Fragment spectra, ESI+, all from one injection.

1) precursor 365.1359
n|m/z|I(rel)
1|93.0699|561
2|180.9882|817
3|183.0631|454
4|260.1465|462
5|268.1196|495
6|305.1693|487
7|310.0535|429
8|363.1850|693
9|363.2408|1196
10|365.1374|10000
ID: No formula scored well. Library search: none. Eluted at 3.9 min.

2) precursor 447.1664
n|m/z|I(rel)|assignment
1|89.0573|1903|
2|105.0340|1216|
3|137.1378|901|
4|149.0234|4736|C8H5O3+
5|149.0599|10000|C9H9O2+
6|150.0622|1301|
7|193.0871|3018|
8|233.0788|1102|C13H13O4+
9|243.0611|815|
10|334.1645|930|
ID: Ion formula probably C23H27O9+. This scan alone may not settle the call. Confidence 0.61. Eluted at 3.9 min.
Possible structures for C23H26O9 [M+H]+ (probability): O=C(OCCOCCOC(=O)c1ccccc1C(=O)OCCOCCO)c1ccccc1 (in silico): 0.12; not listed: 0.88

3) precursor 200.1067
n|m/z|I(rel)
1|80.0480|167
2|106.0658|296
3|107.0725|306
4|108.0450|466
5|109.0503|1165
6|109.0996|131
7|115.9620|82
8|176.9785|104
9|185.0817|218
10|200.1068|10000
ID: The ion is C13H14NO+. This scan alone may not settle the call. Eluted at 3.9 min.

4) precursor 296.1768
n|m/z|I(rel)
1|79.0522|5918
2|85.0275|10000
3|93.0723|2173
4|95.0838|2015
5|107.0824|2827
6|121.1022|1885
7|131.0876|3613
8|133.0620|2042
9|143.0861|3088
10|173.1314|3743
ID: Low-mass fragments fit 173.1314 C13H17+. No formula scored well. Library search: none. Eluted at 3.9 min.

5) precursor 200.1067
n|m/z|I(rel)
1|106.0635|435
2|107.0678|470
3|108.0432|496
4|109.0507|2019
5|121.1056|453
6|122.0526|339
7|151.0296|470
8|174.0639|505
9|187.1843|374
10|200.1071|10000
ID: Ion formula probably C13H14NO+. Eluted at 4.0 min.

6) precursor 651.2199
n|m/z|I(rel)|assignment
1|175.1308|404|
2|179.0029|404|
3|265.1455|451|
4|335.2180|1267|
5|337.0409|521|
6|337.1047|10000|C20H17O5+
7|338.1068|1991|
8|355.1913|482|
9|413.2369|420|
10|649.4304|576|
ID: Ion formula probably C36H36NaO10+. Confidence 0.53. Eluted at 4.0 min.

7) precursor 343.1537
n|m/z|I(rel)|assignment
1|77.0434|838|
2|95.0835|820|
3|105.0322|7124|C7H5O+
4|106.0367|1913|
5|112.9926|820|
6|163.0749|10000|C10H11O2+ (loss of C10H12O3)
7|164.0771|2277|
8|173.0758|856|
9|214.9869|874|
10|217.0413|984|
ID: [M+H]+ of C20H22O5; probably Di(propylene glycol) dibenzoate, CC(COCC(C)OC(=O)c1ccccc1)OC(=O)c1ccccc1 or a near isomer. Confidence 0.74. Eluted at 4.0 min.
Possible structures for C20H22O5 [M+H]+ (probability): Di(propylene glycol) dibenzoate, CC(COCC(C)OC(=O)c1ccccc1)OC(=O)c1ccccc1: 0.41; 2-(2-benzoyloxypropoxy)propyl benzoate, CC(COC(=O)c1ccccc1)OCC(C)OC(=O)c1ccccc1: 0.25; 3-(3-benzoyloxypropoxy)propyl benzoate, O=C(OCCCOCCCOC(=O)c1ccccc1)c1ccccc1: 0.12; not listed: 0.22

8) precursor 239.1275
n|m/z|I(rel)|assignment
1|105.0079|783|
2|105.0330|10000|C7H5O+ (loss of C6H14O3)
3|121.0639|1334|C8H9O+ (loss of C5H10O3)
4|138.1223|694|
5|139.1100|890|
6|146.9798|801|
7|163.0766|5532|
8|177.0534|641|C10H9O3+ (loss of C3H10O)
9|190.0288|1993|
10|217.1312|925|
ID: Ion C13H19O4+, likely [M+H]+ of C13H18O4; structure open. Likely class: Benzene and substituted derivatives. This scan alone may not settle the call. Confidence 0.92. Eluted at 4.0 min.

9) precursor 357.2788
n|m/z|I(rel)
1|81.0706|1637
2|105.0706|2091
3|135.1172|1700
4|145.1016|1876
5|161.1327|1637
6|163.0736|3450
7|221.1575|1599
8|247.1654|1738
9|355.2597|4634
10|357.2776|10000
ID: The ion is C24H37O2+. Eluted at 4.0 min.

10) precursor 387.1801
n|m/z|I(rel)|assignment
1|93.0687|475|C7H9+
2|105.0691|10000|C8H9+
3|106.0726|1110|
4|119.0482|377|
5|121.0641|1869|C8H9O+
6|129.0541|414|C6H9O3+
7|147.0669|396|
ID: Tentatively Cc1ccc(C2OC3COC(c4ccc(C)cc4)OC3C(C(O)CO)O2)cc1 (C22H26O6, [M+H]+). Confidence 0.51. Eluted at 4.1 min.
Possible structures for C22H26O6 [M+H]+ (probability): Cc1ccc(C2OC3COC(c4ccc(C)cc4)OC3C(C(O)CO)O2)cc1: 0.51; Cc1ccc(C2OCC(C3OC(c4ccc(C)cc4)OC3C(O)CO)O2)cc1: 0.05; Cc1ccc(C2OCC(C(O)C(O)C3COC(c4ccc(C)cc4)O3)O2)cc1: 0.04; not listed: 0.40

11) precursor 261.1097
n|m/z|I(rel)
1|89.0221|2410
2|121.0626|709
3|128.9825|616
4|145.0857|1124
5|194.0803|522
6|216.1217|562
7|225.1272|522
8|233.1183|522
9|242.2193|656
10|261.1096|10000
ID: Ion formula probably C13H18NaO4+. Eluted at 4.1 min.

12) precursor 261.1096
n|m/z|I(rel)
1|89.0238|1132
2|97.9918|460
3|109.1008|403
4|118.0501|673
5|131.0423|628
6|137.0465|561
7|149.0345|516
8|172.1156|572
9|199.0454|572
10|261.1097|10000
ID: The ion is C13H18NaO4+. This ion alone may not settle the call. Eluted at 4.1 min.

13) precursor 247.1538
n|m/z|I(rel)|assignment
1|81.0686|568|C6H9+ (loss of C6H14O5)
2|89.0232|10000|C3H5O3+ (loss of C9H18O2)
3|90.0278|1614|
4|130.0767|688|
5|145.0837|3423|
6|145.1413|628|
7|159.9703|568|
8|187.1057|613|
9|224.8398|643|
10|243.1363|598|
ID: Ion formula probably C12H23O5+. Confidence 0.55. Eluted at 4.1 min.
Possible structures for C12H22O5 [M+H]+ (probability): butyl 2-(2-butoxy-2-oxoethoxy)acetate, CCCCOC(=O)COCC(=O)OCCCC: 0.15; not listed: 0.85

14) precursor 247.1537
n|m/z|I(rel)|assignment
1|89.0223|10000|C3H5O3+ (loss of C9H18O2)
2|122.1133|1024|
3|133.0294|1140|
4|135.0288|1860|C4H7O5+ (loss of C8H16)
5|145.0177|1209|
6|145.0852|1511|C7H13O3+ (loss of C5H10O2)
7|147.9828|790|
8|155.8493|814|
9|160.0646|907|
10|219.0527|1000|
ID: Ion formula probably C12H23O5+. Confidence 0.68. Eluted at 4.1 min.
Possible structures for C12H22O5 [M+H]+ (probability): butyl 2-(2-butoxy-2-oxoethoxy)acetate, CCCCOC(=O)COCC(=O)OCCCC: 0.05; dibutyl (s)-malate, CCCCOC(=O)CC(O)C(=O)OCCCC: 0.04; dibutan-2-yl 2-hydroxybutanedioate, CCC(C)OC(=O)CC(O)C(=O)OC(C)CC: 0.03; not listed: 0.88

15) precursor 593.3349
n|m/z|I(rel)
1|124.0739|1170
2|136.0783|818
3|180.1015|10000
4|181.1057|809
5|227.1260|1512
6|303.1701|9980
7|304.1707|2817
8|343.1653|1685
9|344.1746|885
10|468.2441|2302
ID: Tentatively Urobilinogen, CCC1=C(C)C(Cc2[nH]c(Cc3[nH]c(CC4NC(=O)C(C)=C4CC)c(C)c3CCC(=O)O)c(CCC(=O)O)c2C)NC1=O (C33H44N4O6, [M+H]+). Eluted at 4.1 min.

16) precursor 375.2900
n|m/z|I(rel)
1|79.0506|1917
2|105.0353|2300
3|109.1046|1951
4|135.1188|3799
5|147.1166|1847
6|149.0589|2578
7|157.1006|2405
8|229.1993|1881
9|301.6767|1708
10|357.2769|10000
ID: Ion formula probably C24H39O3+. Some main peaks are unassigned, so the spectrum may be mixed. Eluted at 4.1 min.

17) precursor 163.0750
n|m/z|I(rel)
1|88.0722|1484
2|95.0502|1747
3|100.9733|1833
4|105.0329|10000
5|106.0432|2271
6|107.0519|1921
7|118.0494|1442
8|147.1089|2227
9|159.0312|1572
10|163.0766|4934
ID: The ion is C10H11O2+. This scan alone may not settle the call. Eluted at 4.1 min.

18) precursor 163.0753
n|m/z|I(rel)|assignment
1|77.0379|1987|C6H5+ (loss of C4H6O2)
2|101.9849|704|
3|105.0328|10000|C7H5O+ (loss of C3H6O)
4|106.0338|1160|
5|109.0980|683|
6|127.0318|807|
7|129.0577|849|
8|138.0575|724|
9|149.0634|807|
10|163.0746|9731|C10H11O2+ precursor
ID: Ion C10H11O2+, likely [M+H]+ of C10H10O2; structure open. This scan alone may not settle the call. Confidence 0.91. Eluted at 4.1 min.
Possible structures for C10H10O2 [M+H]+ (probability): Benzoylacetone, CC(=O)CC(=O)c1ccccc1: 0.38; Allyl benzoate, C=CCOC(=O)c1ccccc1: 0.10; cyclopropyl benzoate, O=C(OC1CC1)c1ccccc1: 0.07; not listed: 0.45

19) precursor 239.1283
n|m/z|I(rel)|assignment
1|83.0864|893|
2|97.9325|915|
3|105.0331|10000|C7H5O+ (loss of C6H14O3)
4|107.0889|1155|
5|114.9535|1002|
6|134.0972|872|
7|163.0747|4336|C10H11O2+ (loss of C3H8O2)
8|177.0190|937|
9|196.1253|893|
10|197.0759|697|
ID: Ion C13H19O4+, likely [M+H]+ of C13H18O4; structure open. Likely class: Benzene and substituted derivatives. This scan alone may not settle the call. Confidence 0.92. Eluted at 4.1 min.
Possible structures for C13H18O4 [M+H]+ (probability): 1-(2-hydroxypropoxy)propan-2-yl benzoate, CC(O)COCC(C)OC(=O)c1ccccc1: 0.17; 1-(1-hydroxypropan-2-yloxy)propan-2-yl benzoate, CC(CO)OCC(C)OC(=O)c1ccccc1: 0.08; 2-(2-hydroxypropoxy)propyl benzoate, CC(O)COC(C)COC(=O)c1ccccc1: 0.08; 3-(3-hydroxypropoxy)propyl benzoate, O=C(OCCCOCCCO)c1ccccc1: 0.05; 2-(1-hydroxypropan-2-yloxy)propyl benzoate, CC(CO)OC(C)COC(=O)c1ccccc1: 0.04; not listed: 0.58

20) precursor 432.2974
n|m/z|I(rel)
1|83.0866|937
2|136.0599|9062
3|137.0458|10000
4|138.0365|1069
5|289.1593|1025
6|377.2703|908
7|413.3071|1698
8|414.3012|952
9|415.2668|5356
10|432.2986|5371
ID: No formula scored well. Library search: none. Eluted at 4.2 min.

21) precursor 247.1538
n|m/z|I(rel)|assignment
1|84.9590|983|
2|89.0225|10000|C3H5O3+ (loss of C9H18O2)
3|117.0199|1583|
4|145.0827|1516|
5|173.0801|1100|C8H13O4+ (loss of C4H10O)
6|182.9955|750|
7|192.0354|883|
8|206.1140|850|
9|215.0131|783|
10|221.1518|817|
ID: Ion formula probably C12H23O5+. Confidence 0.55. Eluted at 4.2 min.
Possible structures for C12H22O5 [M+H]+ (probability): dibutyl (s)-malate, CCCCOC(=O)CC(O)C(=O)OCCCC: 0.20; butyl 2-(2-butoxy-2-oxoethoxy)acetate, CCCCOC(=O)COCC(=O)OCCCC: 0.09; dibutan-2-yl 2-hydroxybutanedioate, CCC(C)OC(=O)CC(O)C(=O)OC(C)CC: 0.07; not listed: 0.64

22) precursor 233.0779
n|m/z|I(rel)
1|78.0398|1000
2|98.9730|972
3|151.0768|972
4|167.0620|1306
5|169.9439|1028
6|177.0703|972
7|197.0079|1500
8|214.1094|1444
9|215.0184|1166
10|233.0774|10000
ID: Ion formula probably C11H14NaO4+. This scan alone may not settle the call. Eluted at 4.2 min.

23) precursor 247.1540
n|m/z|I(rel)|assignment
1|86.0912|646|
2|89.0219|10000|C3H5O3+ (loss of C9H18O2)
3|107.0322|1059|
4|117.0187|1454|C4H5O4+ (loss of C8H18O)
5|129.9894|682|
6|169.0654|700|
7|176.8941|646|
8|222.1362|736|
9|224.1135|718|
10|237.1048|736|
ID: Ion formula probably C12H23O5+. This scan alone may not settle the call. Confidence 0.86. Eluted at 4.2 min.
Possible structures for C12H22O5 [M+H]+ (probability): dibutyl (s)-malate, CCCCOC(=O)CC(O)C(=O)OCCCC: 0.18; butyl 2-(2-butoxy-2-oxoethoxy)acetate, CCCCOC(=O)COCC(=O)OCCCC: 0.05; not listed: 0.77

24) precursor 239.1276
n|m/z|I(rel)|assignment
1|85.0629|861|
2|105.0327|10000|C7H5O+ (loss of C6H14O3)
3|106.0335|817|
4|113.9540|1038|
5|139.0385|817|C7H7O3+ (loss of C6H12O)
6|163.0744|6709|C10H11O2+ (loss of C3H8O2)
7|164.0787|795|
8|168.0410|994|
9|203.0364|1082|
10|215.9981|1060|
ID: Ion C13H19O4+, likely [M+H]+ of C13H18O4; structure open. Likely class: Benzene and substituted derivatives. Confidence 0.79. Eluted at 4.2 min.

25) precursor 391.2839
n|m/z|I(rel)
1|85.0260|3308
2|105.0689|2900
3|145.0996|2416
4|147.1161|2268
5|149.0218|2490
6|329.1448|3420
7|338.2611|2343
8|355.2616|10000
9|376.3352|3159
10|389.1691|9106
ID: Ion C24H39O4+, likely [M+H]+ of C24H38O4; structure open. Some main peaks are unassigned, so the spectrum may be mixed. Eluted at 4.2 min.

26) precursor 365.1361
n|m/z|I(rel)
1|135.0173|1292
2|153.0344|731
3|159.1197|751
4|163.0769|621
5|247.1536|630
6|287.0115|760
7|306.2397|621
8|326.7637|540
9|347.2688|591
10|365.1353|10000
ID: Ion formula probably C20H22NaO5+. This scan alone may not settle the call. Eluted at 4.2 min.

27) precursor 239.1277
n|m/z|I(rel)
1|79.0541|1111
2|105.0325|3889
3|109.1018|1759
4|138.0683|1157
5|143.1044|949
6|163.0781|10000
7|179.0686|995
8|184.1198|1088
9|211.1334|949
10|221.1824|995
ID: Ion C13H19O4+, likely [M+H]+ of C13H18O4; structure open. Some main peaks are unassigned, so the spectrum may be mixed. Eluted at 4.2 min.

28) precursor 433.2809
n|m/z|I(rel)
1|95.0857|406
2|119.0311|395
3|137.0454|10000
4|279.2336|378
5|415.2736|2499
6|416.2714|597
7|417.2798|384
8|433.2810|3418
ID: Low-mass fragments fit 137.0454 C5H5N4O+. Candidate ion formulas, none certain: C23H37N4O4+ 0.24. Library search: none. Eluted at 4.2 min.

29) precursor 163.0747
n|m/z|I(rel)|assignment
1|77.0378|933|C6H5+ (loss of C4H6O2)
2|79.0538|933|C6H7+ (loss of C4H4O2)
3|95.0899|1050|
4|98.9548|554|
5|105.0334|4839|C7H5O+ (loss of C3H6O)
6|123.1152|787|
7|127.9356|991|
8|143.9956|787|
9|163.0741|10000|C10H11O2+ precursor
ID: The ion is C10H11O2+. This scan alone may not settle the call. Confidence 0.94. Eluted at 4.2 min.
Possible structures (probability): Allyl benzoate, C=CCOC(=O)c1ccccc1 as [M+H]+: 0.26; Benzoylacetone, CC(=O)CC(=O)c1ccccc1 as [M+H]+: 0.06; cyclopropyl benzoate, O=C(OC1CC1)c1ccccc1 as [M+H]+: 0.03; 3-hydroxypropyl benzoate, O=C(OCCCO)c1ccccc1 as [M+H-H2O]+: 0.03; 2-hydroxypropyl benzoate, CC(O)COC(=O)c1ccccc1 as [M+H-H2O]+: 0.03; not listed: 0.59

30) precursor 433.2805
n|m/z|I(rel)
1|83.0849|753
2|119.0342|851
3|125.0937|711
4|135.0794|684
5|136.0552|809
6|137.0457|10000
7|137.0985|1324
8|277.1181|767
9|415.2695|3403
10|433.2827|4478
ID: Low-mass fragments fit 135.0794 C9H11O+, 119.0342 C5H3N4+, 83.0849 C6H11+. No formula scored well. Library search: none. Eluted at 4.2 min.

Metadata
Sample origin: Homo sapiens
Instrument: maXis
Sample: extract: 90% EtOH; treatment: antibiotic use within <1 month; clinical group: vaginal birth; material: stool
Data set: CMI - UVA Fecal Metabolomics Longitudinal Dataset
Tags: CMI, GNPS, Fecal, Metabolomics
Repository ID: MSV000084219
